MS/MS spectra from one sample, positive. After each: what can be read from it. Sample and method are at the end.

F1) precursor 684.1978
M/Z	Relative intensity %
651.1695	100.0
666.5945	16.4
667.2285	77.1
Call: Likely siloxane background ion. A better scan would help confirm this. (p = 0.93). tR 59.1 min.

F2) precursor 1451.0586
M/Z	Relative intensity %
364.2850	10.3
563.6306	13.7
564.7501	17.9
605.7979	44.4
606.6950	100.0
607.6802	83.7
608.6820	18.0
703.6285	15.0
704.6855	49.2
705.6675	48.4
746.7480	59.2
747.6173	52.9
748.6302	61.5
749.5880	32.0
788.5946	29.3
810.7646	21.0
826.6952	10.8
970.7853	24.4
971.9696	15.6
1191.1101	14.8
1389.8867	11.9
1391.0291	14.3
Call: Tentative composition C79H154NO17P2+. Much of the strong signal is not assigned to this ion. tR 59.1 min.

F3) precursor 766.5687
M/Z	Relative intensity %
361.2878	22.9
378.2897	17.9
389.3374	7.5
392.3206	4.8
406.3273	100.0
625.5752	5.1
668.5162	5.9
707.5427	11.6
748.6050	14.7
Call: Tentative composition C44H81NO7P+. tR 59.2 min.

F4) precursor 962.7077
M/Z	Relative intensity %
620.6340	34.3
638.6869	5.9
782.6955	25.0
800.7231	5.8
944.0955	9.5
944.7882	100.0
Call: Tentative composition C52H100NO14+. A better scan would help confirm this. Much of the strong signal is not assigned to this ion. tR 59.2 min.

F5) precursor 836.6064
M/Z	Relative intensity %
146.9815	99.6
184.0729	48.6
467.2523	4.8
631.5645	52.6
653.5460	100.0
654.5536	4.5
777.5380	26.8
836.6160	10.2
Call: C46H88NNaO8P+; most likely C46H88NO8P as [M+Na]+. No structure assigned. A better scan would help confirm this. (p = 0.71). tR 59.3 min.
Fragment ions: m/z 836.6160 C46H88NNaO8P+ (precursor); m/z 777.5380 C43H79NaO8P+ (loss of C3H9N); m/z 467.2523 C23H41NaO6P+; m/z 146.9815 C2H5NaO4P+

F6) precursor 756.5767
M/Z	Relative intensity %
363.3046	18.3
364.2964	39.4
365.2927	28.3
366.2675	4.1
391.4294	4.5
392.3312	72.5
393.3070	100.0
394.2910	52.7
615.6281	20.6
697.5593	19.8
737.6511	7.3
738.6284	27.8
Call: Tentative composition C43H81NO7P+. The selected precursor is its M+2 isotope peak. tR 59.4 min.

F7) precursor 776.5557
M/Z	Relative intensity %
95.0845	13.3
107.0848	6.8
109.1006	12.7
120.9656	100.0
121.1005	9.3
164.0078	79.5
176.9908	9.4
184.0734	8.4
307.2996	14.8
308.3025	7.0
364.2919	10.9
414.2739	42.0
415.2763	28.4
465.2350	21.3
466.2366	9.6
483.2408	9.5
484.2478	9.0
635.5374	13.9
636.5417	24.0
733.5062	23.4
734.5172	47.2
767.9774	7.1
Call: Tentative composition C45H79NO7P+. A better scan would help confirm this. tR 59.4 min.

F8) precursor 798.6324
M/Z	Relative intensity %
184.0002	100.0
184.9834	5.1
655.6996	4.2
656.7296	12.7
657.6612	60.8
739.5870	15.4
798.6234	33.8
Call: Tentative composition C46H89NO7P+. A better scan would help confirm this. (p = 0.70). tR 59.5 min.
Fragment ions: m/z 739.5870 C43H82NO6P+•; m/z 184.9834 C3H6O7P+; m/z 184.0002 C3H7NO6P+

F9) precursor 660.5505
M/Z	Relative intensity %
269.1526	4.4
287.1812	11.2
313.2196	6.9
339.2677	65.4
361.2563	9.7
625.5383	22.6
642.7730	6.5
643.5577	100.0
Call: Tentative composition C41H74NO5+. A better scan would help confirm this. tR 59.6 min.

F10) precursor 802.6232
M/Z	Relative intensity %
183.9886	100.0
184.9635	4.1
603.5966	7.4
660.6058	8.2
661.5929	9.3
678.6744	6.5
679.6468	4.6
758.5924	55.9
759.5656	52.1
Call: Tentative composition C45H89NO8P+. A better scan would help confirm this. tR 59.6 min.

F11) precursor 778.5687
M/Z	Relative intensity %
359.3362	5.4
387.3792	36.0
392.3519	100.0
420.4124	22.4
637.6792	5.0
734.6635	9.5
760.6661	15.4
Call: A weak lead: PE 40:4, C45H82NO8P, [M+H-H2O]+. A better scan would help confirm this. (p = 0.66). tR 59.7 min.
Fragment ions: m/z 392.3519 C25H46NO2+

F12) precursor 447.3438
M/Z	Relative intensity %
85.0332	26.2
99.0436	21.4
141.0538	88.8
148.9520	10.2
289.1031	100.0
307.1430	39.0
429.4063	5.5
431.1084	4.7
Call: Tentative composition C28H47O4+. Much of the strong signal is not assigned to this ion. tR 59.7 min.

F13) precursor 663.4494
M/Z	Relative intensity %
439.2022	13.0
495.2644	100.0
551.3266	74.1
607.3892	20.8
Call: [M+H]+ of C42H63O4P; probably Tris(2,4-di-tert-butylphenyl)phosphate, CC(C)(C)c1ccc(OP(=O)(Oc2ccc(C(C)(C)C)cc2C(C)(C)C)Oc2ccc(C(C)(C)C)cc2C(C)(C)C)c(C(C)(C)C)c1 or a near isomer. Class: Organic phosphoric acids and derivatives. (p = 0.75). tR 59.8 min.
Fragment ions: m/z 607.3892 C38H56O4P+ (loss of C4H8); m/z 551.3266 C34H48O4P+; m/z 495.2644 C30H40O4P+; m/z 439.2022 C26H32O4P+
Ranked candidates for C42H63O4P [M+H]+: Tris(2,4-di-tert-butylphenyl)phosphate, CC(C)(C)c1ccc(OP(=O)(Oc2ccc(C(C)(C)C)cc2C(C)(C)C)Oc2ccc(C(C)(C)C)cc2C(C)(C)C)c(C(C)(C)C)c1 (40%); tris(3,5-ditert-butylphenyl) phosphate, CC(C)(C)c1cc(OP(=O)(Oc2cc(C(C)(C)C)cc(C(C)(C)C)c2)Oc2cc(C(C)(C)C)cc(C(C)(C)C)c2)cc(C(C)(C)C)c1 (4%); not listed (56%)

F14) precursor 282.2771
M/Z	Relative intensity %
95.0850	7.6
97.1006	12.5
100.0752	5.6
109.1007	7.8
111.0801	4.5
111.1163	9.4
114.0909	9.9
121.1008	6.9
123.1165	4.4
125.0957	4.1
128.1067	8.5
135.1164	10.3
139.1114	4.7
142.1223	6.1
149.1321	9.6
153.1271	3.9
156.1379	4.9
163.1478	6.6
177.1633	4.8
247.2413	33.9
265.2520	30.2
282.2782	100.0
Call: A weak lead: FA 18:1 amide, C18H35NO, [M+H]+. (p = 0.61). tR 59.8 min.
Fragment ions: m/z 282.2782 C18H36NO+ (precursor); m/z 265.2520 C18H33O+ (loss of NH3); m/z 247.2413 C18H31+ (loss of H2O + NH3); m/z 156.1379 C9H18NO+; m/z 153.1271 C10H17O+; m/z 149.1321 C11H17+; m/z 142.1223 C8H16NO+; m/z 139.1114 C9H15O+; m/z 135.1164 C10H15+; m/z 128.1067 C7H14NO+; m/z 125.0957 C8H13O+; m/z 123.1165 C9H15+; m/z 121.1008 C9H13+; m/z 114.0909 C6H12NO+; m/z 111.1163 C8H15+; m/z 111.0801 C7H11O+; m/z 109.1007 C8H13+; m/z 100.0752 C5H10NO+; m/z 97.1006 C7H13+; m/z 95.0850 C7H11+

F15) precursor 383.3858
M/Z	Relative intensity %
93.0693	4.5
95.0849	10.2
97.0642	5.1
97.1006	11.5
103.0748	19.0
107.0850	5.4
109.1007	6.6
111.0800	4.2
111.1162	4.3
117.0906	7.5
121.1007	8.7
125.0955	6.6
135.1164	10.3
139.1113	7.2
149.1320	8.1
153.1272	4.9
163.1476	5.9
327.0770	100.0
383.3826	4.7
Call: C25H51O2+; most likely C25H50O2 as [M+H]+. No structure assigned. Much of the strong signal is not assigned to this ion. tR 59.9 min.

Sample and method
Sample origin: Homo sapiens
Acquired on: LTQ Orbitrap Velos
Method: lipidomics, positive mode
Time: 3 hours
Material: Calu-3 2B4 cells
Treatment: MERS-CoV delta16 mutant infection
Data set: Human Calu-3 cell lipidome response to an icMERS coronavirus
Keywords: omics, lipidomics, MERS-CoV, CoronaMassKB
